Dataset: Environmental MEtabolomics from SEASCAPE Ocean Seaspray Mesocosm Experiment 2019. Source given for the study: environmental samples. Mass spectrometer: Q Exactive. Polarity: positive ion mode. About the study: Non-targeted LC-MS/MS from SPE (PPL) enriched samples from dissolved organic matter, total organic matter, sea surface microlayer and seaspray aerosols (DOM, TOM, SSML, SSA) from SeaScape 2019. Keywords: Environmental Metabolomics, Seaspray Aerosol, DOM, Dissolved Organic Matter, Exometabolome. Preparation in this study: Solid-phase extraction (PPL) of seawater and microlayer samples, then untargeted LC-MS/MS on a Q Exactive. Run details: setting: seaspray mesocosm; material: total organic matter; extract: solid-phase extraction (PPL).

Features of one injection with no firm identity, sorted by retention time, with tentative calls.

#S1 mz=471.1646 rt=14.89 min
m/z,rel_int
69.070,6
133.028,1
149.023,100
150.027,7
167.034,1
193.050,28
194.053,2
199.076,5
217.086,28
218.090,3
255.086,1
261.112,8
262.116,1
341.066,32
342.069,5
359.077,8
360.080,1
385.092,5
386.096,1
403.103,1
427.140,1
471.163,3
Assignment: Best ion formula, uncertain: C25H27O9+. May be an in-source fragment. (p = 0.59).
Peaks: 471.163: C25H27O9+ (precursor); 385.092: C20H17O8+ (C5H10O lost); 359.077: C18H15O8+; 341.066: C18H13O7+; 261.112: C15H17O4+; 217.086: C13H13O3+; 199.076: C13H11O2+; 193.050: C10H9O4+; 149.023: C8H5O3+; 69.070: C5H9+

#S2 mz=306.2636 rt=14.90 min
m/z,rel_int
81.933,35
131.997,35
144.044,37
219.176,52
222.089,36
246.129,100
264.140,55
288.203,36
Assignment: Best ion formula, uncertain: C16H36NO4+. This scan alone may not settle the call.

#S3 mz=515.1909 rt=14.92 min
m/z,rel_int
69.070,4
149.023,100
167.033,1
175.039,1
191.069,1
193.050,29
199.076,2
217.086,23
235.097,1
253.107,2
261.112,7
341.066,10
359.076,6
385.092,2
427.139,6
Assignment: Best ion formula, uncertain: C27H31O10+. (p = 0.57).
Peaks: 427.139: C23H23O8+ (C4H8O2 lost); 359.076: C18H15O8+; 341.066: C18H13O7+; 261.112: C15H17O4+; 217.086: C13H13O3+; 193.050: C10H9O4+; 149.023: C8H5O3+

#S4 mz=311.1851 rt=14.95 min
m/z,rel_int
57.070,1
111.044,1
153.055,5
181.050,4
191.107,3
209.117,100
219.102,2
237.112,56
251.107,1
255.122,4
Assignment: Likely formula C17H26O5 ([M+H]+, ion C17H27O5+). (p = 0.83).
Peaks: 237.112: C13H17O4+ (C4H10O lost); 209.117: C12H17O3+; 181.050: C9H9O4+; 153.055: C8H9O3+

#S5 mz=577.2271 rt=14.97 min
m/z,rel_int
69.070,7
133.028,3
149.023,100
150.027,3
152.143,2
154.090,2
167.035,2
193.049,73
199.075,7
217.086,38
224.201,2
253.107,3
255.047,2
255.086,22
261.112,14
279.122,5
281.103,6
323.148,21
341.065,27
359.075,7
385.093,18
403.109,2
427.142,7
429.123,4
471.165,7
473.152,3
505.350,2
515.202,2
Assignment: Likely formula C29H36O12 ([M+H]+, ion C29H37O12+). (p = 0.74).
Peaks: 471.165: C25H27O9+; 385.093: C20H17O8+; 341.065: C18H13O7+; 323.148: C17H23O6+; 279.122: C15H19O5+; 261.112: C15H17O4+; 255.086: C12H15O6+; 217.086: C13H13O3+; 199.075: C13H11O2+; 193.049: C10H9O4+; 149.023: C8H5O3+; 69.070: C5H9+

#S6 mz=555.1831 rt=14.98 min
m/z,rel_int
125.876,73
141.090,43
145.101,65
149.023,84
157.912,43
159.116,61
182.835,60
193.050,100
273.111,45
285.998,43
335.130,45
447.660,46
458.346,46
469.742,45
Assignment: Best ion formula, uncertain: C27H32NaO11+. This scan alone may not settle the call.

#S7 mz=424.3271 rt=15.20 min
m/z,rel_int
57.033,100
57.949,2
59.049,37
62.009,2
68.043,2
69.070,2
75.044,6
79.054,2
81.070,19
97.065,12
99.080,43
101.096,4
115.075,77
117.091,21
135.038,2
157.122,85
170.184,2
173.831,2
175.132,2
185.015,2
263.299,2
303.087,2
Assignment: [M+NH4]+ of C21H42O7; best candidate, uncertain: C=CCOCC(C)OCC(C)OCC(C)OCC(C)OCC(C)OCC(C)O. (p = 0.62).
Possible structures for C21H42O7 [M+NH4]+ (probability): C=CCOCC(C)OCC(C)OCC(C)OCC(C)OCC(C)OCC(C)O (62%); C=CCOC(C)COC(C)COC(C)COC(C)COC(C)COC(C)CO (in silico) (3%); something else (35%)
Peaks: 157.122: C9H17O2+; 117.091: C6H13O2+; 115.075: C6H11O2+; 101.096: C6H13O+; 99.080: C6H11O+; 97.065: C6H9O+; 81.070: C6H9+; 75.044: C3H7O2+; 59.049: C3H7O+; 57.033: C3H5O+

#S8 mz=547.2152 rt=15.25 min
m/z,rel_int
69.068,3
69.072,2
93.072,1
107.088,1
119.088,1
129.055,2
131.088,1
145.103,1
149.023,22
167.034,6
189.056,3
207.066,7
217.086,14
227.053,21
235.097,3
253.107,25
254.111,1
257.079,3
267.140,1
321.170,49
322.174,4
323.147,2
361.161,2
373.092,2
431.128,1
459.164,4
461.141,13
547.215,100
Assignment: Likely formula C26H36O11 ([M+Na]+, ion C26H36NaO11+). (p = 0.82).
Peaks: 547.215: C26H36NaO11+ (precursor); 461.141: C21H26NaO10+ (C5H10O lost); 321.170: C18H25O5+; 257.079: C13H14NaO4+; 253.107: C13H17O5+; 235.097: C13H15O4+; 227.053: C8H12NaO6+; 217.086: C13H13O3+; 207.066: C11H11O4+; 167.034: C8H7O4+; 149.023: C8H5O3+

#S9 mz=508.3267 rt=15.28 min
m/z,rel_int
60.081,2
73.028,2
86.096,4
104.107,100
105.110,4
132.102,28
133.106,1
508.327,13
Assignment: Likely CCC=CCC=CCC=CCC=CCC=CCC(=O)OCC(O)COC(OCC[N+](C)(C)C)C(=O)[O-] or a close isomer (C28H45NO7, [M+H]+). (p = 0.71).
Possible structures for C28H45NO7 [M+H]+ (probability): CCC=CCC=CCC=CCC=CCC=CCC(=O)OCC(O)COC(OCC[N+](C)(C)C)C(=O)[O-] (71%); something else (29%)
Peaks: 508.327: C28H46NO7+ (precursor); 132.102: C6H14NO2+; 104.107: C5H14NO+

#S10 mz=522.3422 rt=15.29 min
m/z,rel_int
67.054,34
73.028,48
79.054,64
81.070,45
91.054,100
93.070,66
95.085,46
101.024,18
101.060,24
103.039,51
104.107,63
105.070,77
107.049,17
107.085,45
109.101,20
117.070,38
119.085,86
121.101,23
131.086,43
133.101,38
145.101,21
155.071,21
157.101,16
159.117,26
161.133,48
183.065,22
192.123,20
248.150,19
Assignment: Best ion formula, uncertain: C29H48NO7+. (p = 0.81).
Peaks: 248.150: C11H22NO5+; 192.123: C8H18NO4+; 183.065: C9H11O4+; 161.133: C12H17+; 159.117: C12H15+; 157.101: C12H13+; 155.071: C8H11O3+; 145.101: C11H13+; 133.101: C10H13+; 131.086: C10H11+; 121.101: C9H13+; 119.085: C9H11+; 117.070: C9H9+; 109.101: C8H13+; 107.085: C8H11+; 107.049: C7H7O+; 105.070: C8H9+; 104.107: C5H14NO+; 103.039: C4H7O3+; 101.060: C5H9O2+; 101.024: C4H5O3+; 95.085: C7H11+; 93.070: C7H9+; 91.054: C7H7+; 81.070: C6H9+; 79.054: C6H7+; 73.028: C3H5O2+; 67.054: C5H7+

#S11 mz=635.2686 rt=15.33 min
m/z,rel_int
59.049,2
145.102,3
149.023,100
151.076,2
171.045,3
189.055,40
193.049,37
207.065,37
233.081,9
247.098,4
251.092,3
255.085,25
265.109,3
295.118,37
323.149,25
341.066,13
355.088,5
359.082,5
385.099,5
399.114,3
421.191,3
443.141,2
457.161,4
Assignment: Best ion formula, uncertain: C32H43O13+. This ion alone may not settle the call. (p = 0.66).
Peaks: 385.099: C13H21O13+; 359.082: C11H19O13+; 355.088: C12H19O12+; 341.066: C18H13O7+; 323.149: C17H23O6+; 295.118: C15H19O6+; 233.081: C13H13O4+; 207.065: C11H11O4+; 193.049: C10H9O4+; 189.055: C11H9O3+; 149.023: C8H5O3+

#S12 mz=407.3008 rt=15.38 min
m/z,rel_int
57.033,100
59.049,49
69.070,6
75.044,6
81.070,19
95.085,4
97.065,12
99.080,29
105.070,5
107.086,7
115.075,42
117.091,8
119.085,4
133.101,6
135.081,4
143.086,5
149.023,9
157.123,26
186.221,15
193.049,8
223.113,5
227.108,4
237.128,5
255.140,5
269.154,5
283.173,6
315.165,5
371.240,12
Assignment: [M+H]+ of C21H42O7; best candidate, uncertain: C=CCOCC(C)OCC(C)OCC(C)OCC(C)OCC(C)OCC(C)O. (p = 0.52).
Possible structures for C21H42O7 [M+H]+ (probability): C=CCOCC(C)OCC(C)OCC(C)OCC(C)OCC(C)OCC(C)O (52%); something else (48%)
Peaks: 157.123: C9H17O2+; 143.086: C11H11+; 135.081: C9H11O+; 133.101: C10H13+; 119.085: C9H11+; 117.091: C6H13O2+; 115.075: C6H11O2+; 107.086: C8H11+; 105.070: C8H9+; 99.080: C6H11O+; 97.065: C6H9O+; 95.085: C7H11+; 81.070: C6H9+; 75.044: C3H7O2+; 69.070: C5H9+; 59.049: C3H7O+; 57.033: C3H5O+

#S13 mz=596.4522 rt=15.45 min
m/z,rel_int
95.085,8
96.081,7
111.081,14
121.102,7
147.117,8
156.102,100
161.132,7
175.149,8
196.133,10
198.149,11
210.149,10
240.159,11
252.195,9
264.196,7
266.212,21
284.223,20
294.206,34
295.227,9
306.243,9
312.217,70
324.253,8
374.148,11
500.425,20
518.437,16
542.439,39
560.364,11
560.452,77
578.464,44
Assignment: Likely formula C34H61NO7 ([M+H]+, ion C34H62NO7+). (p = 0.79).
Peaks: 324.253: C19H34NO3+; 312.217: C17H30NO4+; 306.243: C19H32NO2+; 295.227: C18H31O3+; 294.206: C17H28NO3+; 284.223: C16H30NO3+; 266.212: C16H28NO2+; 264.196: C16H26NO2+; 252.195: C15H26NO2+; 240.159: C13H22NO3+; 210.149: C12H20NO2+; 198.149: C11H20NO2+; 196.133: C11H18NO2+; 175.149: C13H19+; 161.132: C12H17+; 156.102: C8H14NO2+; 147.117: C11H15+; 121.102: C9H13+; 111.081: C7H11O+; 96.081: C6H10N+; 95.085: C7H11+

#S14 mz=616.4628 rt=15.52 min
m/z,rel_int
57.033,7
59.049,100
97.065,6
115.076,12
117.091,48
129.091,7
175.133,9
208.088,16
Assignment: [M+NH4]+ of C30H62O11, probably PPG (10), CC(O)COC(C)COC(C)COC(C)COC(C)COC(C)COC(C)COC(C)COC(C)COC(C)CO. (p = 0.80).
Possible structures for C30H62O11 [M+NH4]+ (probability): PPG (10), CC(O)COC(C)COC(C)COC(C)COC(C)COC(C)COC(C)COC(C)COC(C)COC(C)CO (80%); CC(O)COC(C)COC(C)COC(C)COC(C)COCC(C)OCC(C)OCC(C)OCC(C)OCC(C)O (6%); something else (14%)
Peaks: 208.088: C15H12O+•; 175.133: C9H19O3+; 129.091: C7H13O2+; 117.091: C6H13O2+; 115.076: C6H11O2+; 97.065: C6H9O+; 59.049: C3H7O+; 57.033: C3H5O+

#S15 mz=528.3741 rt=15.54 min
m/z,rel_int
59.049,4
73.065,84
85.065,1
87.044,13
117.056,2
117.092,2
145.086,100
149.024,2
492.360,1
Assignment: Likely formula C25H50O10 ([M+NH4]+, ion C25H54NO10+). (p = 0.84).
Peaks: 145.086: C7H13O3+; 87.044: C4H7O2+; 73.065: C4H9O+

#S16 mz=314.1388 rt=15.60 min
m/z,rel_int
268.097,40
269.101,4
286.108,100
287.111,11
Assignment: [M+H]+ of C18H19NO4, probably Coumarin 314, CCOC(=O)c1cc2cc3c4c(c2oc1=O)CCCN4CCC3. (p = 0.86).
Possible structures for C18H19NO4 [M+H]+ (probability): Coumarin 314, CCOC(=O)c1cc2cc3c4c(c2oc1=O)CCCN4CCC3 (86%); something else (14%)
Peaks: 286.108: C16H16NO4+ (C2H4 lost); 268.097: C16H14NO3+ (C2H6O lost)

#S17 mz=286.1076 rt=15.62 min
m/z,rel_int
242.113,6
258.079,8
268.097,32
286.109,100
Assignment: [M+H]+ of C16H15NO4, probably Coumarin 343, O=C(O)c1cc2cc3c4c(c2oc1=O)CCCN4CCC3. (p = 0.74).
Possible structures for C16H15NO4 [M+H]+ (probability): Coumarin 343, O=C(O)c1cc2cc3c4c(c2oc1=O)CCCN4CCC3 (74%); something else (26%)
Peaks: 286.109: C16H16NO4+ (precursor); 268.097: C16H14NO3+ (H2O lost)

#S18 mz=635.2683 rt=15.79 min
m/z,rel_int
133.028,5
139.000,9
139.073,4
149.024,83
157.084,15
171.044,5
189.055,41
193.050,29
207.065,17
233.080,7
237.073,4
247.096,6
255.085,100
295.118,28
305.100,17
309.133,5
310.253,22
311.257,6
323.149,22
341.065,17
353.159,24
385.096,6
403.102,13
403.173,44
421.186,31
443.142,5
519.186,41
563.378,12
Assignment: Best ion formula, uncertain: C32H43O13+. This ion alone may not settle the call. (p = 0.63).
Peaks: 519.186: C26H31O11+; 421.186: C22H29O8+; 403.102: C20H19O9+; 353.159: C18H25O7+; 341.065: C18H13O7+; 323.149: C17H23O6+; 309.133: C16H21O6+; 295.118: C15H19O6+; 247.096: C14H15O4+; 233.080: C13H13O4+; 207.065: C11H11O4+; 193.050: C10H9O4+; 189.055: C11H9O3+; 171.044: C11H7O2+; 149.024: C8H5O3+; 133.028: C8H5O2+

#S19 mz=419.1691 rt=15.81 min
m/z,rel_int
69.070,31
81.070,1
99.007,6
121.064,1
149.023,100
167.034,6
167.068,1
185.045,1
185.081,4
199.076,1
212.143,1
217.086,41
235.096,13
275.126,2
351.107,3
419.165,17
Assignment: Best ion formula, uncertain: C22H27O8+. (p = 0.66).
Peaks: 235.096: C13H15O4+; 217.086: C13H13O3+; 167.034: C8H7O4+; 149.023: C8H5O3+; 99.007: C4H3O3+; 69.070: C5H9+
